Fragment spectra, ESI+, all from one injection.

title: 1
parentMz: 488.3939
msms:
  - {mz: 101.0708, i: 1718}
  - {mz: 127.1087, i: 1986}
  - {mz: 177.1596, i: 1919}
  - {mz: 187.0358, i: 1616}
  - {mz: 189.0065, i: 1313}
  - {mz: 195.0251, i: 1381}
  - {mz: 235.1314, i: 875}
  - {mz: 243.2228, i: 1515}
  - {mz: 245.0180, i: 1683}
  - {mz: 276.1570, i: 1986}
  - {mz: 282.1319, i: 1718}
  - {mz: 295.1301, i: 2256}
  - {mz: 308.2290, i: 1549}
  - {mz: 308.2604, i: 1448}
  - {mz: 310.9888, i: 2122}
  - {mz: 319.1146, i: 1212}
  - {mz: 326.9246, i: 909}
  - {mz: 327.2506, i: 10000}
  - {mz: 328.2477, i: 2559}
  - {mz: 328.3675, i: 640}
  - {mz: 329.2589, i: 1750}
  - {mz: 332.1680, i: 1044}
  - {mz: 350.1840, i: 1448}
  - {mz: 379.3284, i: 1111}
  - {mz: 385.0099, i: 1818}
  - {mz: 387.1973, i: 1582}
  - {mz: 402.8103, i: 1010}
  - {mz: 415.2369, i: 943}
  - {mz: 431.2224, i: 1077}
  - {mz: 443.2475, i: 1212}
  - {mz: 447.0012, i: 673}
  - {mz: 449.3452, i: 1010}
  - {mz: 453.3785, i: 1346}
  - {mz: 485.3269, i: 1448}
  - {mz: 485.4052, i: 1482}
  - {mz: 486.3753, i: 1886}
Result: Best ion formula, uncertain: C27H54NO6+. Some main peaks are unassigned, so the spectrum may be mixed. Eluted at 9.0 min.

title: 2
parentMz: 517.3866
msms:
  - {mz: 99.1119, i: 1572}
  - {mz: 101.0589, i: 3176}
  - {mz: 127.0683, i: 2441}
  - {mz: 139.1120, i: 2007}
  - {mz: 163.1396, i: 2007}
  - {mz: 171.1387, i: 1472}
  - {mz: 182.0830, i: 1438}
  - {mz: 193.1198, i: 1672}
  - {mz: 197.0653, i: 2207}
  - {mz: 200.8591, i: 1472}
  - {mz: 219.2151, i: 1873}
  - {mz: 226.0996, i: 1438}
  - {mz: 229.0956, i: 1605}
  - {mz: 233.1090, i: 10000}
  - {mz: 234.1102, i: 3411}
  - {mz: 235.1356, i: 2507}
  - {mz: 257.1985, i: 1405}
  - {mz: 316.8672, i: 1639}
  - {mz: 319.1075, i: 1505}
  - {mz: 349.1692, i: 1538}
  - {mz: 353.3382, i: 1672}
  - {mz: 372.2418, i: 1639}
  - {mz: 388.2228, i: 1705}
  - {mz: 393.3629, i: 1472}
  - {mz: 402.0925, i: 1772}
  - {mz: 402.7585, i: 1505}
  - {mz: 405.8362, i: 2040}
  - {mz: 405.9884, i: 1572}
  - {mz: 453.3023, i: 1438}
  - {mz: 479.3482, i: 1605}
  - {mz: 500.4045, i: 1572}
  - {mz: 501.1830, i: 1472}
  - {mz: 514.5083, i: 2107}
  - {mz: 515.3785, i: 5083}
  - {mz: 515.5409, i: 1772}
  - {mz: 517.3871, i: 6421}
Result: Small ions: 171.1387 C10H19O2+, 139.1120 C9H15O+. Eluted at 9.0 min.

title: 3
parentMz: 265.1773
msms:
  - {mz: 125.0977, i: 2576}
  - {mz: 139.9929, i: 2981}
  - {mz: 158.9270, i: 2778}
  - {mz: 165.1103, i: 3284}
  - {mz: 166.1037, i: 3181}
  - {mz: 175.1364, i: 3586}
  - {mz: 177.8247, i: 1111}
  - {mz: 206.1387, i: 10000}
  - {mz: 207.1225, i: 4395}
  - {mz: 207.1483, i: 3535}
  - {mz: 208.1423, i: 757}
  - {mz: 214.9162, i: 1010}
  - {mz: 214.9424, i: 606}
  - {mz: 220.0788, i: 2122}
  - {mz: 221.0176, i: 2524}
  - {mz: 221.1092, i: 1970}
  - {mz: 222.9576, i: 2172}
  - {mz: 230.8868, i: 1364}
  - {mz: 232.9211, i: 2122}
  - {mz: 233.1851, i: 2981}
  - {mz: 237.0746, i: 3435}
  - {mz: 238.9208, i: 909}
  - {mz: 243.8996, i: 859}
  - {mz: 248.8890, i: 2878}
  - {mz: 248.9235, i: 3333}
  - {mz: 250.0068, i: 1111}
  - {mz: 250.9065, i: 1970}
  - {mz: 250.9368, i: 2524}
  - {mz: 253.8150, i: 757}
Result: Best ion formula, uncertain: C16H25O3+. The call may need more than this one scan. Some main peaks are unassigned, so the spectrum may be mixed. Eluted at 10.0 min.

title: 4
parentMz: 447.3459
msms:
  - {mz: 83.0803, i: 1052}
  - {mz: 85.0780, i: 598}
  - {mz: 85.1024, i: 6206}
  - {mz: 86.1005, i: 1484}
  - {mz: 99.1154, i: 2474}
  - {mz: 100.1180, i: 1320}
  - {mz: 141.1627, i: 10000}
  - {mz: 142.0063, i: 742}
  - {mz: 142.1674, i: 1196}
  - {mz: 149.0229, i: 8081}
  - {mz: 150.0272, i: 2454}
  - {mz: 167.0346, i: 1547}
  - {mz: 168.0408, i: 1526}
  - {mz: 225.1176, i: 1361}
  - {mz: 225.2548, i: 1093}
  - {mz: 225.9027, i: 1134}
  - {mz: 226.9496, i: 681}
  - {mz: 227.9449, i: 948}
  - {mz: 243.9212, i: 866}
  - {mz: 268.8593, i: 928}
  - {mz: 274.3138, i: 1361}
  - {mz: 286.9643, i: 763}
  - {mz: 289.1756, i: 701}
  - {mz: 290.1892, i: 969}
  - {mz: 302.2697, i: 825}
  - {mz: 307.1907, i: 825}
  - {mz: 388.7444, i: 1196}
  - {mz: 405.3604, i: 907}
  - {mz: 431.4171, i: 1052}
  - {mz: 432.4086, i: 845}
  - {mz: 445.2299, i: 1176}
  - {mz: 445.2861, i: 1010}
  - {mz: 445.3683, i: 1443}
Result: Likely formula C28H46O4 ([M+H]+, ion C28H47O4+). Eluted at 9.3 min.

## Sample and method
Organism: Homo sapiens
MS platform: maXis
Preparation in this study: Moist swabs (50% ethanol) extracted in ethanol-water 1:1; reverse phase C18 LC, positive electrospray on a maXis Impact HD QTOF; amitriptyline as internal standard.
Extract: ethanol-water (1:1)
Material: skin swab, middle finger
Method: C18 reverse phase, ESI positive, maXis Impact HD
Clinical group: healthy
Dataset: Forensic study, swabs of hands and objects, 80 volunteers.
